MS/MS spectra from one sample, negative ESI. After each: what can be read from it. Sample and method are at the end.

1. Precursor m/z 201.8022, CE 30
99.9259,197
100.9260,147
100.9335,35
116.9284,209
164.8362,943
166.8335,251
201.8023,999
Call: Likely inorganic or metal-containing ion. Estimated probability 0.80. Observed at 6.5 min.

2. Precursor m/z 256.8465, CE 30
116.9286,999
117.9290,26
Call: Likely inorganic or metal-containing ion. Estimated probability 0.80. Observed at 6.5 min.

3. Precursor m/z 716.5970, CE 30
116.9285,53
152.9960,196 (C4H6ClO4-)
241.2178,80 (C15H29O2-)
255.2332,999 (C16H31O2-)
256.2360,87
281.2090,21
281.2489,438 (C18H33O2-)
282.2510,57
283.2625,26
383.3533,81 (C24H47O3-)
426.3951,41 (C26H52NO3-)
434.2703,24
438.3959,37
460.2833,72
669.6232,24
670.6281,92
680.6204,366 (C42H82NO5-)
681.6255,44
Call: Likely formula C42H83NO5 ([M+Cl]-, ion C42H83ClNO5-). Estimated probability 0.78. The spectrum may be mixed. Observed at 6.5 min.

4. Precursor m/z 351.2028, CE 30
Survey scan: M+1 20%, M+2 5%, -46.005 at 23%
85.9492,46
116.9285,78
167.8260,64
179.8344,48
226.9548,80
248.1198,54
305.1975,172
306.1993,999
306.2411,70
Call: Composition C16H31O8-; not identified further. A better scan would help confirm this. Some main peaks are unassigned, so the spectrum may be mixed. Observed at 6.5 min.

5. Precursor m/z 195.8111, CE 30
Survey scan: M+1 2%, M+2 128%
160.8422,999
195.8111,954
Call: Likely inorganic or metal-containing ion. Estimated probability 0.80. Observed at 6.5 min.

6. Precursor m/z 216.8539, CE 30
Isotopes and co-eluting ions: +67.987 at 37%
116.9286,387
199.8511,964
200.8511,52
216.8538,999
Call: Likely inorganic or metal-containing ion. Estimated probability 0.80. Observed at 6.5 min.

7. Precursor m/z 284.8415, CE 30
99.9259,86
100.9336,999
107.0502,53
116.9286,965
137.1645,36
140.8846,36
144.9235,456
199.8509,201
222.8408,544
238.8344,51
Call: Likely inorganic or metal-containing ion. Estimated probability 0.80. Observed at 6.5 min.

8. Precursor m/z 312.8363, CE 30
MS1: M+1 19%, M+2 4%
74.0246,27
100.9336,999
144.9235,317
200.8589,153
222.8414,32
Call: Likely inorganic or metal-containing ion. Estimated probability 0.80. Observed at 6.5 min.

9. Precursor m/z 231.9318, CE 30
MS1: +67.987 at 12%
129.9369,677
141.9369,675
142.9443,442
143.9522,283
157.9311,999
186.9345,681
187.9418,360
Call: Likely inorganic or metal-containing ion. Estimated probability 0.80. Observed at 6.4 min.

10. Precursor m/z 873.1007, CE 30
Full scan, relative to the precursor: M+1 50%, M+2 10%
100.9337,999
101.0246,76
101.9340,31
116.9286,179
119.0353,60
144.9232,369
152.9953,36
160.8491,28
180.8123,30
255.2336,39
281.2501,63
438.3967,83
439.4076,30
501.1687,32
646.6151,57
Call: Fragments with one fitting formula: 119.0353 C4H7O4-, 101.0246 C4H5O3-. Observed at 6.5 min.

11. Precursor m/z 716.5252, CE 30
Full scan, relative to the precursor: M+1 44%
100.9334,20
116.9288,55
152.9960,220 (C3H6O5P-)
241.2162,49
255.2331,999 (C16H31O2-)
256.2364,39
281.2487,403 (C18H33O2-)
282.2513,22
283.2641,32
370.3427,33
383.3543,70 (C24H47O3-)
425.3834,25
426.3955,43 (C26H52NO3-)
434.2671,25
438.3961,34
460.2826,77 (C23H43NO6P-)
478.2970,20
669.6243,144
670.6244,73
680.6193,329
716.5238,363 (precursor)
Call: Likely formula C39H76NO8P ([M-H]-, ion C39H75NO8P-). Estimated probability 0.98. Observed at 6.5 min.
Chance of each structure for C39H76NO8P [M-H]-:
  LNAPE 16:0/N-18:1, CCCCCCCCC=CCCCCCCCC(=O)NCCOP(=O)(O)OCC(O)COC(=O)CCCCCCCCCCCCCCC: 0.24
  CCCCCCC=CCCCCCCCCCC(=O)OCC(O)COP(=O)(O)OCCNC(=O)CCCCCCCCCCCCCCC: 0.03
  not listed: 0.73

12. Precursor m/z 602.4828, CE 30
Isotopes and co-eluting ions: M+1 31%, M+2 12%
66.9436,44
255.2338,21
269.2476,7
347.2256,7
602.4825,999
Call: Best ion formula, uncertain: C34H68NO5S-. Observed at 6.5 min.

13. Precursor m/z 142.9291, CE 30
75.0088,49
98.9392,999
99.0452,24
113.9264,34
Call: Likely inorganic or metal-containing ion. Estimated probability 0.80. Observed at 6.5 min.

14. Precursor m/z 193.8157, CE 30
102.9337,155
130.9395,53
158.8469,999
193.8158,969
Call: Likely inorganic or metal-containing ion. Estimated probability 0.80. Observed at 6.5 min.

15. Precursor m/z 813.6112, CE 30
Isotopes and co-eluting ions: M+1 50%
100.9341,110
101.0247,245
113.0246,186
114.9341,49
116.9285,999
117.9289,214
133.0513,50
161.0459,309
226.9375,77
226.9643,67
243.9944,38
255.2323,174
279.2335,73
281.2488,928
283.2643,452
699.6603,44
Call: Fragments with one fitting formula: 161.0459 C6H9O5-, 113.0246 C5H5O3-, 101.0247 C4H5O3-. Observed at 6.5 min.

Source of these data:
Organism or sample type: Lacticaseibacillus casei
MS platform: Thermo Orbitrap Exploris 120
Study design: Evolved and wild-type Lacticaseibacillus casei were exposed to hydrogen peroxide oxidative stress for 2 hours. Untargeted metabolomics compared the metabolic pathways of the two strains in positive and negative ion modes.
Sample: medium: MRS; genotype: evolved strain; time: 2 hours; method: negative ion mode, reversed phase; treatment: hydrogen peroxide oxidative stress; material: bacterial cells; dose: 1.5 mM
Dataset: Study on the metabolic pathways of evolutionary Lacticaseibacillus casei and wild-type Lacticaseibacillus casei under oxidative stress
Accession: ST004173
